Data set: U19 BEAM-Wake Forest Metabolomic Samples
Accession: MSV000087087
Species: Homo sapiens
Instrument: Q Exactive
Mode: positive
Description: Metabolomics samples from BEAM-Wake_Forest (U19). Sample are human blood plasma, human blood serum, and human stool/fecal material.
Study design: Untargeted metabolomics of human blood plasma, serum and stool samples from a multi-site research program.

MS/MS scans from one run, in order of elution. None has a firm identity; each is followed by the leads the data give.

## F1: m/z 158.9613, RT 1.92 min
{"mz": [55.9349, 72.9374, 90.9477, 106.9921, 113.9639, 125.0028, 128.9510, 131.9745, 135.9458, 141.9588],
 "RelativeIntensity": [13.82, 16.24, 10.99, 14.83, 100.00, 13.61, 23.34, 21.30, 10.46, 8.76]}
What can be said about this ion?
Likely inorganic or metal-containing ion. (p = 0.80)

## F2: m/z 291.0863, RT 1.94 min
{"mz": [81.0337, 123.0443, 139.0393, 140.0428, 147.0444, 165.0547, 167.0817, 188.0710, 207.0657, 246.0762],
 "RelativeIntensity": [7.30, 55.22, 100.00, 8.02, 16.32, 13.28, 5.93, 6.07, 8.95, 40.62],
 "annotation": ["C5H5O+", "C7H7O2+ (C8H8O4 lost)", "C7H7O3+ (C8H8O3 lost)", "", "C9H7O2+ (C6H8O4 lost)", "C9H9O3+ (C6H6O3 lost)", "", "", "C11H11O4+ (C4H4O2 lost)", ""]}
What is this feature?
[M+H]+ of C15H14O6; a weak lead is epicatechin, Oc1cc(O)c2c(c1)OC(c1ccc(O)c(O)c1)C(O)C2 or something close to it. (p = 0.56).
Possible structures for C15H14O6 [M+H]+ (probability): epicatechin, Oc1cc(O)c2c(c1)OC(c1ccc(O)c(O)c1)C(O)C2 0.35; Robinetinidol, Oc1ccc2c(c1)OC(c1cc(O)c(O)c(O)c1)C(O)C2 0.04; 2-(2,3-dihydroxyphenyl)-3,4-dihydro-2H-chromene-3,5,7-triol, Oc1cc(O)c2c(c1)OC(c1cccc(O)c1O)C(O)C2 0.03; other 0.58

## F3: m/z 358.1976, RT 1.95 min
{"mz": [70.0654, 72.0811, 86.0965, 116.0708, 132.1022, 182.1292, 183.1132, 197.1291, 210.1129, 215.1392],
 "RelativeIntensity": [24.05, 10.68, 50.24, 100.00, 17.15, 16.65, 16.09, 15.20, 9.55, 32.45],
 "annotation": ["C4H8N+", "C4H10N+", "C5H12N+", "C5H10NO2+", "C6H14NO2+", "C9H16N3O+ (C7H12O5 lost)", "C9H15N2O2+ (C7H13NO4 lost)", "C10H17N2O2+ (C6H11NO4 lost)", "C11H16NO3+ (C5H12N2O3 lost)", "C10H19N2O3+ (C6H9NO3 lost)"]}
What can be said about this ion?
[M+H]+ of C16H27N3O6; a weak lead is Glu-Ile-Pro, CCC(C)C(NC(=O)C(N)CCC(=O)O)C(=O)N1CCCC1C(=O)O or something close to it. (p = 0.50).
Possible structures for C16H27N3O6 [M+H]+ (probability): Glu-Ile-Pro, CCC(C)C(NC(=O)C(N)CCC(=O)O)C(=O)N1CCCC1C(=O)O 0.23; Glu-Leu-Pro, CC(C)CC(NC(=O)C(N)CCC(=O)O)C(=O)N1CCCC1C(=O)O 0.11; other 0.66

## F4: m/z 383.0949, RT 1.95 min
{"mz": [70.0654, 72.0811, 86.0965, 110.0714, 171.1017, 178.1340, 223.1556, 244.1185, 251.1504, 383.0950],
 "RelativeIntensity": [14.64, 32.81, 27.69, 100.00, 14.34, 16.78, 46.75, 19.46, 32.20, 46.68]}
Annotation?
By mass alone: 171.1017 C9H15O3+, 110.0714 C5H8N3+, 86.0965 C5H12N+, 72.0811 C4H10N+, 70.0654 C4H8N+. Commonly read as 110.0714 (histidine immonium), 86.0965 (leucine or isoleucine immonium), though other structures fit.

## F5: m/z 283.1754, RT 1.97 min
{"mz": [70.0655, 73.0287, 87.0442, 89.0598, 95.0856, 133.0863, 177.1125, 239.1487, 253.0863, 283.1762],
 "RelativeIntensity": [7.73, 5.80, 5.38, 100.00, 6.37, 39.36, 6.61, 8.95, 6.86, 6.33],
 "annotation": ["", "C3H5O2+", "C4H7O2+ (C8H20O5 lost)", "C4H9O2+ (*CCOCCO)", "C7H11+ (C5H16O7 lost)", "C6H13O3+ (*CCOCCOCCO)", "C8H17O4+ (*CCOCCOCCOCCO)", "C10H23O6+ (C2H4O lost)", "", "C12H27O7+ precursor"]}
Annotation?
Likely Hexaethylene glycol, OCCOCCOCCOCCOCCOCCO (C12H26O7, [M+H]+). (p = 0.86).
Possible structures for C12H26O7 [M+H]+ (probability): Hexaethylene glycol, OCCOCCOCCOCCOCCOCCO 0.86; other 0.14

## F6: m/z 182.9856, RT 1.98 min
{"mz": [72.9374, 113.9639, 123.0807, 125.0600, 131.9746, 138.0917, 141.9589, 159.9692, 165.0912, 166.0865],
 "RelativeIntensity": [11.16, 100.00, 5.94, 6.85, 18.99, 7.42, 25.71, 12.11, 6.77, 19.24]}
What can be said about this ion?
Likely iron adduct ion: FeC5H7N2O2+. (p = 0.93)

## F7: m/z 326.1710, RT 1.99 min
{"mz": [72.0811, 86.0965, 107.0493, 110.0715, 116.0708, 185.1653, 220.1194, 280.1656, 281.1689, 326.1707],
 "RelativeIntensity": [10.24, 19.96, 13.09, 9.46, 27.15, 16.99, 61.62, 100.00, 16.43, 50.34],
 "annotation": ["C4H10N+", "C5H12N+", "C7H7O+", "C5H8N3+", "C5H10NO2+", "C10H21N2O+ (C5H3NO4 lost)", "", "C14H22N3O3+ (CH2O2 lost)", "", "C15H24N3O5+ precursor"]}
Identity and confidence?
C15H24N3O5+; most likely C15H23N3O5 as [M+H]+. No structure assigned. (p = 0.73)

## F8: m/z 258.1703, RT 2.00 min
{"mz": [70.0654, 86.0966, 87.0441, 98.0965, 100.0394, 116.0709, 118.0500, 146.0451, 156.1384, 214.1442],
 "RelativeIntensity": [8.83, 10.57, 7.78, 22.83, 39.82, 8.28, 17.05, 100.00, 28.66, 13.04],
 "annotation": ["C4H8N+ (C9H16O4 lost)", "C5H12N+ (C8H12O4 lost)", "C4H7O2+ (C9H17NO2 lost)", "C6H12N+ (C7H12O4 lost)", "C4H6NO2+ (C9H18O2 lost)", "C5H10NO2+ (C8H14O2 lost)", "C4H8NO3+ (C9H16O lost)", "C5H8NO4+ (C8H16 lost)", "C9H18NO+ (C4H6O3 lost)", "C11H20NO3+ (C2H4O lost)"]}
What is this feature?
Tentative composition C13H24NO4+. (p = 0.63)
